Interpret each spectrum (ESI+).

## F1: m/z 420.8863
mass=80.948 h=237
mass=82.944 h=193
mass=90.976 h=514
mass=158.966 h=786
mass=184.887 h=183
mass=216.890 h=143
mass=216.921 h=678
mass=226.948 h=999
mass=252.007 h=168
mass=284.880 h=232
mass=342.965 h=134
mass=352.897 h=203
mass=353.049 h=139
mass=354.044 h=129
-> Reads as inorganic or metal-containing ion. This scan alone may not settle the call. Eluted at 14.1 min.

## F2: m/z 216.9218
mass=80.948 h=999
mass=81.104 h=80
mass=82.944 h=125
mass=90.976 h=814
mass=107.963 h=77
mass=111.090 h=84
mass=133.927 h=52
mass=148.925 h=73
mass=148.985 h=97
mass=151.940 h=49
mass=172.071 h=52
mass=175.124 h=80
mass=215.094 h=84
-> Likely salt cluster ion: C2H2O4ClNa4+. This scan alone may not settle the call. Eluted at 14.1 min.

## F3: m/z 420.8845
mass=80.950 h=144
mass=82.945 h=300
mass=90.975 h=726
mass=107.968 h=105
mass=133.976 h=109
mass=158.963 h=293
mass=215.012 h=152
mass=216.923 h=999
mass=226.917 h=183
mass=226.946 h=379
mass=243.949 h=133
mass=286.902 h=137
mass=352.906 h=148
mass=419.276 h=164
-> Reads as inorganic or metal-containing ion. This scan alone may not settle the call. Eluted at 14.1 min.

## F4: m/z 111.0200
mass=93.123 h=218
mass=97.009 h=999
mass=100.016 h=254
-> Tentative composition C2H8O3P+. Eluted at 14.2 min.

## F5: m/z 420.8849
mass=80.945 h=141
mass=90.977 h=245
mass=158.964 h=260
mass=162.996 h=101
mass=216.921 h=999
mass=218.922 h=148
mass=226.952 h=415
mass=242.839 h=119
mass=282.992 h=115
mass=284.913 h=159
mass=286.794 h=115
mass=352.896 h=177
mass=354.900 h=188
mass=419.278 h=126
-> Reads as inorganic or metal-containing ion. This scan alone may not settle the call. Eluted at 14.2 min.

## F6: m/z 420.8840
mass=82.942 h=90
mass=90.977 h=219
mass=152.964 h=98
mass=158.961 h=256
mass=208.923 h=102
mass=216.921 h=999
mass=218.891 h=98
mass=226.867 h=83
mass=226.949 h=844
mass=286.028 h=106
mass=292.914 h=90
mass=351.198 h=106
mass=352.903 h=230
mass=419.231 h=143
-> Reads as inorganic or metal-containing ion. Eluted at 14.2 min.

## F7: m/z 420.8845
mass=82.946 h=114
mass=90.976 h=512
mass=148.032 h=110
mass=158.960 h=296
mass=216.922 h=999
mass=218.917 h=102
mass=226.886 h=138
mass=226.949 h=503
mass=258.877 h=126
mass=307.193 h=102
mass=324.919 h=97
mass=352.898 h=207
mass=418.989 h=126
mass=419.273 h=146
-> Reads as inorganic or metal-containing ion. This scan alone may not settle the call. Eluted at 14.2 min.

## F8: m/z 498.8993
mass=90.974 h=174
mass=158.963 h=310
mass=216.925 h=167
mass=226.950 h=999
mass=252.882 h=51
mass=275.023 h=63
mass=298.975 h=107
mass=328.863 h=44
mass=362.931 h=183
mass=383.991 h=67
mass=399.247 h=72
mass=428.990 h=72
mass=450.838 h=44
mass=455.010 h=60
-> Reads as inorganic or metal-containing ion. Eluted at 14.2 min.

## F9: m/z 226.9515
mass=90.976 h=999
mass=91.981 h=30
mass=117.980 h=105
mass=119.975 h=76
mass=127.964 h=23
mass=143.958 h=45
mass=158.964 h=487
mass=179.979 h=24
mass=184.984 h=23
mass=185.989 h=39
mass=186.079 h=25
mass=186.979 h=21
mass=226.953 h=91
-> Reads as inorganic or metal-containing ion. Eluted at 14.2 min.

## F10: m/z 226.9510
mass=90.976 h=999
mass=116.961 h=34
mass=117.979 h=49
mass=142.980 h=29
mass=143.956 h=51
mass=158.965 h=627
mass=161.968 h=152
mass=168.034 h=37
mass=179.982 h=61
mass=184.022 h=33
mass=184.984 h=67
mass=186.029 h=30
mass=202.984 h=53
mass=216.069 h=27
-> Reads as inorganic or metal-containing ion. Eluted at 14.3 min.

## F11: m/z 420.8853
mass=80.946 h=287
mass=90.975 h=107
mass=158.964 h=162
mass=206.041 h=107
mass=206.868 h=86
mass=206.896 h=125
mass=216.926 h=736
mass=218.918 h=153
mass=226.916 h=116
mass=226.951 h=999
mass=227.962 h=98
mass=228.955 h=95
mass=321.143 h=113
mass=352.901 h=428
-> Reads as inorganic or metal-containing ion. This scan alone may not settle the call. Eluted at 14.3 min.

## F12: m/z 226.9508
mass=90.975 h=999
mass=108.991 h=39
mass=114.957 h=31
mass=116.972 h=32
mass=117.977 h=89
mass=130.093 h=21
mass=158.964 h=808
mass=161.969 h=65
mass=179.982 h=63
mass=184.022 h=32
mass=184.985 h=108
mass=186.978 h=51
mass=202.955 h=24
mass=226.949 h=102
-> Reads as inorganic or metal-containing ion. Eluted at 14.3 min.

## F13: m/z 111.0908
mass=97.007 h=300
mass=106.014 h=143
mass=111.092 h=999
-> Tentative composition C6H11N2+. This scan alone may not settle the call. Eluted at 14.3 min.

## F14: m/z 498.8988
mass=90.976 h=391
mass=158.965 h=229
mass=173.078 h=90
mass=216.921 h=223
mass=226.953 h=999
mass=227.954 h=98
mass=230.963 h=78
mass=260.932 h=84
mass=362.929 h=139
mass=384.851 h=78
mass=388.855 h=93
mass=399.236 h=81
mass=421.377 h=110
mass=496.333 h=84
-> Reads as inorganic or metal-containing ion. This scan alone may not settle the call. Eluted at 14.3 min.

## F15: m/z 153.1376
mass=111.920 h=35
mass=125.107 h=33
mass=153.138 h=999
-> Tentative composition C9H17N2+. This scan alone may not settle the call. Eluted at 14.3 min.

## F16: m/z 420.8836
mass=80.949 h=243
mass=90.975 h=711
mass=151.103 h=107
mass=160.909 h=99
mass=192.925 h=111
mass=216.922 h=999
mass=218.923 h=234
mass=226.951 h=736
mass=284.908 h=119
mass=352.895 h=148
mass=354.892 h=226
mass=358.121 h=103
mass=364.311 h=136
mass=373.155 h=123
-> Reads as inorganic or metal-containing ion. This scan alone may not settle the call. Eluted at 14.3 min.

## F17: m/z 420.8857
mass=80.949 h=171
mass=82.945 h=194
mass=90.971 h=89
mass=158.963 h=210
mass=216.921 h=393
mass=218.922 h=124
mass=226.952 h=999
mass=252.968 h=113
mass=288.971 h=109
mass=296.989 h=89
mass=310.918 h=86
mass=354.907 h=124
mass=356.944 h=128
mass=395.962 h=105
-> Reads as inorganic or metal-containing ion. This scan alone may not settle the call. Eluted at 14.4 min.

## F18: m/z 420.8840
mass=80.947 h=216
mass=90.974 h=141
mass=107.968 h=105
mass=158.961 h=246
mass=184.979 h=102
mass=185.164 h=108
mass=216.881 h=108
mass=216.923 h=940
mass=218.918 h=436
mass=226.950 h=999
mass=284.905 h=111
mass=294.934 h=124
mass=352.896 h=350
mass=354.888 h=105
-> Reads as inorganic or metal-containing ion. This scan alone may not settle the call. Eluted at 14.4 min.

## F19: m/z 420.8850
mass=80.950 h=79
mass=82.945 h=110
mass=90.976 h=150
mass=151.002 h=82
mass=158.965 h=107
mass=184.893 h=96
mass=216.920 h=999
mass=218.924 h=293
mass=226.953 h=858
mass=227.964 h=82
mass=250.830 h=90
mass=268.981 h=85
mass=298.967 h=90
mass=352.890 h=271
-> Reads as inorganic or metal-containing ion. This scan alone may not settle the call. Eluted at 14.4 min.

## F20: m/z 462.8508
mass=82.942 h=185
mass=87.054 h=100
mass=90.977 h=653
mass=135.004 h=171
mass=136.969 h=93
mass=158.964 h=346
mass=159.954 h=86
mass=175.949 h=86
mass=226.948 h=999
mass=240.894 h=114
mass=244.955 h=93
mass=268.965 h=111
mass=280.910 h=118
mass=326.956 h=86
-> Reads as inorganic or metal-containing ion. This scan alone may not settle the call. Eluted at 14.4 min.

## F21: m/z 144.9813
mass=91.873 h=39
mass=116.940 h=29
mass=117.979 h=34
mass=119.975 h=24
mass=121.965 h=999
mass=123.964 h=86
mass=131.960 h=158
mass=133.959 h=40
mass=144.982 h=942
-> Reads as inorganic or metal-containing ion. Eluted at 14.4 min.

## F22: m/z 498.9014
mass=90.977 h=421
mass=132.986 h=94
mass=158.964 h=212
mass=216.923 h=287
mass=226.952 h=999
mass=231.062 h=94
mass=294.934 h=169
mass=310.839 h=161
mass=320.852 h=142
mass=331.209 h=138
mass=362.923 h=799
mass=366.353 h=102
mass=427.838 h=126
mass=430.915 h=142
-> Reads as inorganic or metal-containing ion. This scan alone may not settle the call. Eluted at 14.4 min.

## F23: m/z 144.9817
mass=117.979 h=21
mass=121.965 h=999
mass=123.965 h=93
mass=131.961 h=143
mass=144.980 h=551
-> Reads as inorganic or metal-containing ion. Eluted at 14.4 min.

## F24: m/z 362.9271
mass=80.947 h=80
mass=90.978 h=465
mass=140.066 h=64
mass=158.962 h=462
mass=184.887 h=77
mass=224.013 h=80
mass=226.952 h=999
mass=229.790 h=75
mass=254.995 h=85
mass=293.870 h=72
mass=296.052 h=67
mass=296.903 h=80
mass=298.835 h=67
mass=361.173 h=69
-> Reads as inorganic or metal-containing ion. Eluted at 14.4 min.

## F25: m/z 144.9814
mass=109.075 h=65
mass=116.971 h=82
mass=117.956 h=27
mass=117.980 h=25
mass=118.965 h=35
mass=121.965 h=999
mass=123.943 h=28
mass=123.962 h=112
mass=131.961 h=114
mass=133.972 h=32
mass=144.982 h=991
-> Reads as inorganic or metal-containing ion. Eluted at 14.5 min.

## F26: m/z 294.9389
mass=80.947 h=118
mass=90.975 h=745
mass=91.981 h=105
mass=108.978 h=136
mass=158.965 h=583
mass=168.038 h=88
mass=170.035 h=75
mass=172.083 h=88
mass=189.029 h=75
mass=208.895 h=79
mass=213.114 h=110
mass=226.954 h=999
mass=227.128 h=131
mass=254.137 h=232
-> Likely salt cluster ion: C4O4F6Na3+. Eluted at 14.5 min.

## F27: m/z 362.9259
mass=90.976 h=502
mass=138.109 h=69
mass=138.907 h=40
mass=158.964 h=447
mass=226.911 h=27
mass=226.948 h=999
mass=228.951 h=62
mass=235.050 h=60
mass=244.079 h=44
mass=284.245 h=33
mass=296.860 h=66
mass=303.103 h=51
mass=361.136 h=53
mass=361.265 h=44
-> Reads as inorganic or metal-containing ion. Eluted at 14.5 min.

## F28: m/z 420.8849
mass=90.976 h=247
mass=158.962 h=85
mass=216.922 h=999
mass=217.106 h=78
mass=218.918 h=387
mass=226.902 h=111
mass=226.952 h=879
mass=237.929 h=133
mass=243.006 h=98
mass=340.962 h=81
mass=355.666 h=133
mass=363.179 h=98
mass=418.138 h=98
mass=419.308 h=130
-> Reads as inorganic or metal-containing ion. This scan alone may not settle the call. Eluted at 14.5 min.

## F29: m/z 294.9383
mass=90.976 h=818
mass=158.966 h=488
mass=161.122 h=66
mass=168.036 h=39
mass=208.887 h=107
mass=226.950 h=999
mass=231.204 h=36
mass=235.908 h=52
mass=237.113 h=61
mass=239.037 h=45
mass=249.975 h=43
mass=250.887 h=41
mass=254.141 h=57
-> Likely salt cluster ion: C4O4F6Na3+. Eluted at 14.5 min.

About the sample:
Source: Mus musculus
Mass spectrometer: Bruker impact HD (Q-TOF)
Study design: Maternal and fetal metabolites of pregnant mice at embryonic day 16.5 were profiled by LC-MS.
Time: embryonic day 16.5
Study: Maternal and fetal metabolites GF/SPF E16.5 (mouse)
